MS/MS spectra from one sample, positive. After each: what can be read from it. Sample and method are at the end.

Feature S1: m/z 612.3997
++++ (> 70 %): 120.9660, 164.0081 [C2H8NNaO4P+]
++ (10–30 %): 569.3605, 129.0547 [C6H9O3+], 95.0854 [C7H11+], 449.3990 [C29H53O3+], 81.0700 [C6H9+], 471.3802 [C29H52NaO3+]
+ (≤ 10 %): 357.3508 [C26H45+], 612.3989 [precursor], 67.0546 [C5H7+], 133.1010 [C10H13+], 119.0855 [C9H11+], 57.0341 [C3H5O+], 109.1007 [C8H13+], 57.0703 [C4H9+], 339.9180, 195.0040, 137.8250, 130.9289
Ion formula C31H60NNaO7P+; adduct and structure open. Estimated probability 0.98. Eluted at 522 s.

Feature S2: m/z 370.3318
++++ (> 70 %): 116.0706 [C5H10NO2+]
++ (10–30 %): 370.3317 [precursor], 86.0604 [C4H8NO+]
+ (≤ 10 %): 154.8534, 129.0499, 65.8837, 75.0622
Tentative composition C22H44NO3+. Estimated probability 0.73. Eluted at 527 s.

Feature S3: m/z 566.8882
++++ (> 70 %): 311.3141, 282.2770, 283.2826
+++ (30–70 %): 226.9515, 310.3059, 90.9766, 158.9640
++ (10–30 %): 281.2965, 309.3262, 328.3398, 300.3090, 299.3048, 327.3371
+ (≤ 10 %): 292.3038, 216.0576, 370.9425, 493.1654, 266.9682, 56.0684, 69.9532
Reads as salt cluster ion (C8O8F12Na5+). This scan alone may not settle the call. Estimated probability 0.80. Eluted at 649 s.

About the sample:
Source given for the study: environmental samples
Acquired on: Q Exactive
Method: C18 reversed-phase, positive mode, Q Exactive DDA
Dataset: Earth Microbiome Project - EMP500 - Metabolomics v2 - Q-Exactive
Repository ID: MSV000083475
